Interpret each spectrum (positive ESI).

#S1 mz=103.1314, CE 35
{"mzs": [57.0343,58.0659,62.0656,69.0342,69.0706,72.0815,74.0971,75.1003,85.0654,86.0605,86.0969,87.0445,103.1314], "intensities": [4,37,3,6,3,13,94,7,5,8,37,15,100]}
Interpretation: Unknown. Retention 1075 s.

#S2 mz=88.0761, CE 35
{"mzs": [59.9576,59.9659,59.9680,70.0658,72.0451,73.0592,73.0619,88.0762], "intensities": [1,1,1,7,2,1,1,100], "label": ["","","","C4H8N+ (loss of H2O)","C3H6NO+ (loss of CH4)","","","C4H10NO+ (precursor)"]}
Interpretation: Likely formula C4H9NO ([M+H]+, ion C4H10NO+). Retention 1075 s.
Possible structures for C4H9NO [M+H]+ (probability): 2-(1-Aziridinyl)ethanol, OCCN1CC1 (0.07); 2-(methylamino)prop-2-en-1-ol, C=C(CO)NC (0.04); other (0.89)

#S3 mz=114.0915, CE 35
{"mzs": [60.0334,60.0642,64.9266,68.0502,69.0705,70.0658,72.0814,79.0548,87.1212,96.0812,114.0916], "intensities": [2,2,2,6,4,5,3,7,1,10,100], "label": ["","","","C4H6N+ (loss of C2H6O)","C5H9+ (loss of CH3NO)","C4H8N+ (loss of C2H4O)","C4H10N+ (loss of C2H2O)","C6H7+ (loss of H2O + NH3)","","C6H10N+ (loss of H2O)","C6H12NO+ (precursor)"]}
Interpretation: Likely formula C6H11NO ([M+H]+, ion C6H12NO+). Retention 1074 s.
Possible structures for C6H13NO2 [M+H-H2O]+ (probability): Aminocaproic acid, NCCCCCC(=O)O (0.08); Leucine, CC(C)CC(N)C(=O)O (0.03); other (0.89)

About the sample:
Sample origin: Bacteroides fragilis
Mass spectrometer: Thermo Q-Exactive HF
Method: HILIC-HRMS
Strain: ATCC 25285
Time: 24 h
Treatment: 13C-labelled inulin tracer
Material: microbial cells
Study: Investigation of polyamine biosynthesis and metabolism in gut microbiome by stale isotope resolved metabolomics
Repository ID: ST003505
